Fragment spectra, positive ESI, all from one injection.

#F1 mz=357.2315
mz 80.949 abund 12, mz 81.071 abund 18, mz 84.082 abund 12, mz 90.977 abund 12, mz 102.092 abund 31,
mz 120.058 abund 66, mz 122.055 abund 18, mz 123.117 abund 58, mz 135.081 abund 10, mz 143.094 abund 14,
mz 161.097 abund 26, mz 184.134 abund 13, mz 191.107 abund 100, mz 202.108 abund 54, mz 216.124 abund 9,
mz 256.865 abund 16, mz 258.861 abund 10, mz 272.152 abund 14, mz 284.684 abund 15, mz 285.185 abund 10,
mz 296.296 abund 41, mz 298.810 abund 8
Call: Fragments with one fitting formula: 135.081 C9H11O+, 102.092 C5H12NO+, 84.082 C5H10N+, 81.071 C6H9+. No confident formula. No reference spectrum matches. RT = 1.6 min

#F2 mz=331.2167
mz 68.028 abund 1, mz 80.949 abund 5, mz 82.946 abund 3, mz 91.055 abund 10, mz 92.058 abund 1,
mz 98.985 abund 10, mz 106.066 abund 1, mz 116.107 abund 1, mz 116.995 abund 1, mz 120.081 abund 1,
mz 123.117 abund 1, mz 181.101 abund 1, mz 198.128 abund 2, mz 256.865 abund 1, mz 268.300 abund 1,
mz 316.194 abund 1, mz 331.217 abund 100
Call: Fragments with one fitting formula: 120.081 C8H10N+, 106.066 C7H8N+, 91.055 C7H7+. No confident formula. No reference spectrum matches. RT = 1.6 min

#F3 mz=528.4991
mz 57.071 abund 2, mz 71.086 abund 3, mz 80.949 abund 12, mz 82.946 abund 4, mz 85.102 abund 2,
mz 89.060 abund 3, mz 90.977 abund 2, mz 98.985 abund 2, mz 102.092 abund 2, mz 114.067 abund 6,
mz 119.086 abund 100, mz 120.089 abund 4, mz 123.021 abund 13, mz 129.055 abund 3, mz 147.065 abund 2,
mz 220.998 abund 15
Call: Best ion formula, uncertain: C32H66NO4+. This ion alone may not settle the call. Confidence 0.81. RT = 1.7 min

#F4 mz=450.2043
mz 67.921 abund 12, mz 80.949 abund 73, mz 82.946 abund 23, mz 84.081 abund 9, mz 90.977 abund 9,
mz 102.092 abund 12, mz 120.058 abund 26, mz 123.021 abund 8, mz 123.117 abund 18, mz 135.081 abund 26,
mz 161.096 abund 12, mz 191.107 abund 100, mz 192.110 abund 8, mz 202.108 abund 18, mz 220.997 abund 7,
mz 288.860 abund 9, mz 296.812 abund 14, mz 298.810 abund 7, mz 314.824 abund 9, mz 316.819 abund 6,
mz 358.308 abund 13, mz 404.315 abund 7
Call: Fragments with one fitting formula: 102.092 C5H12NO+, 84.081 C5H10N+. No confident formula. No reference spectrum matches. RT = 1.7 min

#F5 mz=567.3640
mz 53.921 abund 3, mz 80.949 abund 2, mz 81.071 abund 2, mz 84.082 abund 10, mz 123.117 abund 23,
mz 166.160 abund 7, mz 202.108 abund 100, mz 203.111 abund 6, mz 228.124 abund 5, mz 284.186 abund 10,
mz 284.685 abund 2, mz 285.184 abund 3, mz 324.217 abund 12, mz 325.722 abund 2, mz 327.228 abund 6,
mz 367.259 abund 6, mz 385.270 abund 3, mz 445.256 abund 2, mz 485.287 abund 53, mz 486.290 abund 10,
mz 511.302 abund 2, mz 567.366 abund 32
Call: Peaks explained: 485.287 C24H41N2O8+, 324.217 C18H30NO4+, 284.186 C15H26NO4+, 202.108 C9H16NO4+, 166.160 C11H20N+, 84.082 C5H10N+. C30H51N2O8+; most likely C30H50N2O8 as [M+H]+. No structure assigned. Confidence 0.89. RT = 1.7 min

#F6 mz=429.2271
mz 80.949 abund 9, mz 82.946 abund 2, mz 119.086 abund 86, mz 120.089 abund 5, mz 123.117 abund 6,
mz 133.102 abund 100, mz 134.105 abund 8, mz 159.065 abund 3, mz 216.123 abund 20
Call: Fragments: 133.102 C10H13+, 119.086 C9H11+. Best ion formula, uncertain: C25H33O6+. Confidence 0.66. RT = 1.7 min

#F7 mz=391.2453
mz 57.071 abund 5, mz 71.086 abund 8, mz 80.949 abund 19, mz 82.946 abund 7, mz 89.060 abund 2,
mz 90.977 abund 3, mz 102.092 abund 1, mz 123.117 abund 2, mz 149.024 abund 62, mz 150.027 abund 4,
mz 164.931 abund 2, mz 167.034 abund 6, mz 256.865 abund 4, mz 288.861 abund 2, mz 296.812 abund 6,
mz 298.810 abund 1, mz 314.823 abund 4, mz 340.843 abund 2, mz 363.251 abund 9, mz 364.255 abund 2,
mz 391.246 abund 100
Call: Neutral losses: CO to 363.251. Best ion formula, uncertain: C21H36NaO5+. The call may need more than this one scan. Confidence 0.56. RT = 1.7 min.
Candidates for C21H36O5 [M+Na]+, with the chance of each: 1,2r-diacetoxy-4r-hydroxy-n-heptadeca-16-yne, C#CCCCCCCCCCCCC(O)CC(COC(C)=O)OC(C)=O 5%; [(2R,4R)-2-acetyloxy-1-hydroxyheptadec-16-yn-4-yl] acetate, C#CCCCCCCCCCCCC(CC(CO)OC(C)=O)OC(C)=O 5%; something else 90%

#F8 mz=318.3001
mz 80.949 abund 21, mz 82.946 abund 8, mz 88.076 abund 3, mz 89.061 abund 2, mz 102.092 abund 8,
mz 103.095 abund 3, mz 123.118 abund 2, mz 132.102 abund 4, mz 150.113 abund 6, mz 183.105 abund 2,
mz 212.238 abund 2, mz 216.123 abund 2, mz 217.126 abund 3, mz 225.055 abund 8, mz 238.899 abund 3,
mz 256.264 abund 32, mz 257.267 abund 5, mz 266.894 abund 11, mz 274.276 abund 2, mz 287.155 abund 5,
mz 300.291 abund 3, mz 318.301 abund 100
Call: Composition C18H40NO3+; not identified further. RT = 1.7 min

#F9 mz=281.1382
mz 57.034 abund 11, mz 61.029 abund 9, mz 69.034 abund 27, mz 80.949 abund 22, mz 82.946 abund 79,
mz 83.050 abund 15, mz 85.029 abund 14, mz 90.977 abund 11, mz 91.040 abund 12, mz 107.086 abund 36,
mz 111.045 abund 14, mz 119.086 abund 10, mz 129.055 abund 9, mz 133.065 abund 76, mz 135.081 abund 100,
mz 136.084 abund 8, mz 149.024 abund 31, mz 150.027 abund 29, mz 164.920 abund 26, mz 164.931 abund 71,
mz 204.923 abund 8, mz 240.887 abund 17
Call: Neutral losses: C6H10O4 to 135.081. Best ion formula, uncertain: C15H21O5+. Confidence 0.85. RT = 1.7 min

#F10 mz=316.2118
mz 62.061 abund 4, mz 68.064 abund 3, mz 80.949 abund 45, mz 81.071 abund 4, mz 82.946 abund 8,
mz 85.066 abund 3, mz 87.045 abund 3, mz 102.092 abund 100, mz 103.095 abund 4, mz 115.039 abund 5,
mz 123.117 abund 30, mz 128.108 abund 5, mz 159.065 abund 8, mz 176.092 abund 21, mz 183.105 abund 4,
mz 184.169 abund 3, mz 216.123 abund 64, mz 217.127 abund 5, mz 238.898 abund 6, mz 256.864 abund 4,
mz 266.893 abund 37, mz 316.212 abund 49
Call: Assigned ions: 216.123 C10H18NO4+, 176.092 C7H14NO4+, 102.092 C5H12NO+. Best ion formula, uncertain: C16H30NO5+. Confidence 0.59. RT = 1.7 min.
Candidates for C16H29NO5 [M+H]+, with the chance of each: COC(=O)CCC(=O)OCCN1C(C)(C)CC(O)CC1(C)C 14%; C=C(CC(=O)OC)OOCCN1C(C)(C)CC(O)CC1(C)C 10%; CC1(C)CC(O)CC(C)(C)N1CCOC(=O)CCCC(=O)O (in silico) 5%; something else 71%

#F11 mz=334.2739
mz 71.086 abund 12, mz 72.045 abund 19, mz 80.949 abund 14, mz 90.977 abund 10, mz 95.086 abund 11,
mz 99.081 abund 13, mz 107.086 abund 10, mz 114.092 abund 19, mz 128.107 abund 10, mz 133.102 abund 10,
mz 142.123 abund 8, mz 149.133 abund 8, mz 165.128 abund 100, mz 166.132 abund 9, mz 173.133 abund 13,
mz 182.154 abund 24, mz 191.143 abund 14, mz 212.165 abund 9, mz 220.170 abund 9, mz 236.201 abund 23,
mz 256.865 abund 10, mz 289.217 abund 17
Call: Neutral losses: C2H7N to 289.217. Fragments with one fitting formula: 173.133 C13H17+, 149.133 C11H17+, 133.102 C10H13+, 107.086 C8H11+, 99.081 C6H11O+, 95.086 C7H11+, 72.045 C3H6NO+, 71.086 C5H11+. Tentative formulas, best first: C21H36NO2+ (score 0.84, explains 83%). If right, neutral C21H35NO2, [M+H]+. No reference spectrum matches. RT = 1.7 min

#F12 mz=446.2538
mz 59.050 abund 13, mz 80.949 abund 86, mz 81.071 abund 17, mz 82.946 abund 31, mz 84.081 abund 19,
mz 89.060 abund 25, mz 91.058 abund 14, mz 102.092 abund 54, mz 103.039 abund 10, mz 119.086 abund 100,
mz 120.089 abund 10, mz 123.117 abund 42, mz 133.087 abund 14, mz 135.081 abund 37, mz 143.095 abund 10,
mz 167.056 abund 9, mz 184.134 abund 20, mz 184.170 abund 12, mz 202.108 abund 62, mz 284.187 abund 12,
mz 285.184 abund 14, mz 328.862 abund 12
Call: Fragments with one fitting formula: 133.087 C6H13O3+, 119.086 C9H11+, 103.039 C4H7O3+, 102.092 C5H12NO+, 89.060 C4H9O2+, 84.081 C5H10N+, 81.071 C6H9+, 59.050 C3H7O+. No confident formula. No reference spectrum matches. RT = 1.7 min

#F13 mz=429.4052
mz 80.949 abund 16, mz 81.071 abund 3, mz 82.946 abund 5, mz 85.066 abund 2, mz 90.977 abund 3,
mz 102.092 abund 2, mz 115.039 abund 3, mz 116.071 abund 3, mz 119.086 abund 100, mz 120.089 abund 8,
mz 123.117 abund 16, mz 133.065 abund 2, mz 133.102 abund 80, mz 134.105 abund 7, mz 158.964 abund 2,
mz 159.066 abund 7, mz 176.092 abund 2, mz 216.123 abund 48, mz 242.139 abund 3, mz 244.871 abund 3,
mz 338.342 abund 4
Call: Fragments with one fitting formula: 133.102 C10H13+, 119.086 C9H11+. No confident formula. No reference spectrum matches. RT = 1.7 min

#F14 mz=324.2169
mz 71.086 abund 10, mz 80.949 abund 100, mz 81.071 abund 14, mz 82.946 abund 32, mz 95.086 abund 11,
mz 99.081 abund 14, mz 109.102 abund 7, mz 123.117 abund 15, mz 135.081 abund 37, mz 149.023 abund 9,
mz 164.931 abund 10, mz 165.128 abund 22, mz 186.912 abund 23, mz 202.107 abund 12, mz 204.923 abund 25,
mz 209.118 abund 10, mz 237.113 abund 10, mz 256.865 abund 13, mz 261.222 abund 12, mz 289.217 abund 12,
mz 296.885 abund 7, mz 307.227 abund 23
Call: Fragments: 202.107 C9H16NO4+, 165.128 C11H17O+, 135.081 C9H11O+, 99.081 C6H11O+, 95.086 C7H11+, 81.071 C6H9+. Best ion formula, uncertain: C18H30NO4+. Much of the strong signal is not assigned to this ion. RT = 1.7 min

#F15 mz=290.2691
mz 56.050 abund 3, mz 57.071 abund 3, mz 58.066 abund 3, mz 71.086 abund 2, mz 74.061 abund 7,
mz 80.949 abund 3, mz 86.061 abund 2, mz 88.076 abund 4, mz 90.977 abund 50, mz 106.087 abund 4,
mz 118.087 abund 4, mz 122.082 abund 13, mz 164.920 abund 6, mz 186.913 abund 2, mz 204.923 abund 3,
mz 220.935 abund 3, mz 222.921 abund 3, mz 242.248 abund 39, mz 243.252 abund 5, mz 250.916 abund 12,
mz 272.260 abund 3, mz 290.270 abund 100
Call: Best ion formula, uncertain: C16H36NO3+. RT = 1.7 min

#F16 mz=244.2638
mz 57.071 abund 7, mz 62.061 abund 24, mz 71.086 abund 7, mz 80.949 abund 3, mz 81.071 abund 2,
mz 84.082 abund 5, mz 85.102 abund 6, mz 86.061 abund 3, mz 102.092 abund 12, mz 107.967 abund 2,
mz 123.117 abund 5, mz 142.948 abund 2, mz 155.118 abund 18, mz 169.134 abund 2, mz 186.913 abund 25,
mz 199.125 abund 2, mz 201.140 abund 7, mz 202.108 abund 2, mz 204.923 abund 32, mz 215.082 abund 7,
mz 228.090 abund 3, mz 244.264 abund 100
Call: Fragments: 102.092 C5H12NO+, 62.061 C2H8NO+. Best ion formula, uncertain: C15H34NO+. RT = 1.8 min

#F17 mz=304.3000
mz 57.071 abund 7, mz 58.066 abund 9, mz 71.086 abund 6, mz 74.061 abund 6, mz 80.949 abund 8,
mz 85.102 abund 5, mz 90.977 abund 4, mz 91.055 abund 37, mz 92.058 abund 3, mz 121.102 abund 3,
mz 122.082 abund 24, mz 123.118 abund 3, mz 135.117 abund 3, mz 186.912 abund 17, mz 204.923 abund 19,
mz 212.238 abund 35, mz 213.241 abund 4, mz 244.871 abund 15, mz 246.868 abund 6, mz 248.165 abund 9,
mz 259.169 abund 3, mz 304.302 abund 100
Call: [M]+ of C21H38N; a weak lead is Benzododecinium, CCCCCCCCCCCC[N+](C)(C)Cc1ccccc1 or something close to it. RT = 1.8 min

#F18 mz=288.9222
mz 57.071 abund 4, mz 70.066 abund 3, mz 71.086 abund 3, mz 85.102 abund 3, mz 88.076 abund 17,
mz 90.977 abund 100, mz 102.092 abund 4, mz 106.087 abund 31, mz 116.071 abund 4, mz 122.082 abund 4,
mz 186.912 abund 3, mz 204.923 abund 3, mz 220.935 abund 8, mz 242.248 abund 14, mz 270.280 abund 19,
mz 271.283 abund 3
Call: Reads as inorganic or metal-containing ion. Confidence 0.80. RT = 1.8 min

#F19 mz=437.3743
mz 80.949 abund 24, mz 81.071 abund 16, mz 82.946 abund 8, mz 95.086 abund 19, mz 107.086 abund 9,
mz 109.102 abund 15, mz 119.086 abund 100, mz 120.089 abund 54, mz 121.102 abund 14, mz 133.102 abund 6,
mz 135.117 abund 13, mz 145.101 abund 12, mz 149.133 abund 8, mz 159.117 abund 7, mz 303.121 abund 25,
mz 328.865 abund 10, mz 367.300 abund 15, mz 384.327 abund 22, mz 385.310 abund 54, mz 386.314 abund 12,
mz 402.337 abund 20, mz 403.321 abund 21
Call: Neutral losses: H2O + NH3 to 402.337. Fragments with one fitting formula: 145.101 C11H13+, 135.117 C10H15+, 121.102 C9H13+, 119.086 C9H11+, 109.102 C8H13+, 107.086 C8H11+, 95.086 C7H11+, 81.071 C6H9+. Tentative formulas, best first: C26H49N2O3+ (score 0.35, explains 61%). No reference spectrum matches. RT = 1.8 min

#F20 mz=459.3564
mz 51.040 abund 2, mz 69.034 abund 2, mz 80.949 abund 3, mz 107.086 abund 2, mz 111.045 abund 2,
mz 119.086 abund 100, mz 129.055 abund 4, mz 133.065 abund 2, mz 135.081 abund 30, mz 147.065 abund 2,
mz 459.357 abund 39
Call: Fragments with one fitting formula: 119.086 C9H11+. Tentative formulas, best first: C28H47N2O3+ (score 0.22, explains 80%). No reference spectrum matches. RT = 1.8 min

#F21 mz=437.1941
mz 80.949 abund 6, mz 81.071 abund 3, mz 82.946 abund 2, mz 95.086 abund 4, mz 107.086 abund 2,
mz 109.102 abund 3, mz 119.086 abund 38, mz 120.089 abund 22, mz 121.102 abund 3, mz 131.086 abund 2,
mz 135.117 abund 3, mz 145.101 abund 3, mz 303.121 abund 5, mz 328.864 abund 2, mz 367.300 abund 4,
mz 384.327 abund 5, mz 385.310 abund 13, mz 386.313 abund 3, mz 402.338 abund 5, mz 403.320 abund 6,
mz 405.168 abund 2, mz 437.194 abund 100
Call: [M+Na]+ of C24H30O6; a weak lead is Dimethyldibenzylidene sorbitol, Cc1ccc(C2OC3COC(c4ccc(C)c(C)c4)OC3C(C(O)CO)O2)cc1C or something close to it. RT = 1.8 min

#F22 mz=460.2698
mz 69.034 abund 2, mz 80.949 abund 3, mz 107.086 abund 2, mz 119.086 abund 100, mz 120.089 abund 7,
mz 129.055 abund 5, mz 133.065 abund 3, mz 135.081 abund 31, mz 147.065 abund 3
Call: Fragments with one fitting formula: 119.086 C9H11+. No confident formula. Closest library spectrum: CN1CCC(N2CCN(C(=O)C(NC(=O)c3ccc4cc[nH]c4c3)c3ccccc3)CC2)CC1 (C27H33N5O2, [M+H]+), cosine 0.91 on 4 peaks; too weak to name it. RT = 1.8 min

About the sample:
Organism or sample type: Mus musculus
Mass spectrometer: Q Exactive Plus
Material: cells
Strain: Neuro-2a
Treatment: imidacloprid
Title: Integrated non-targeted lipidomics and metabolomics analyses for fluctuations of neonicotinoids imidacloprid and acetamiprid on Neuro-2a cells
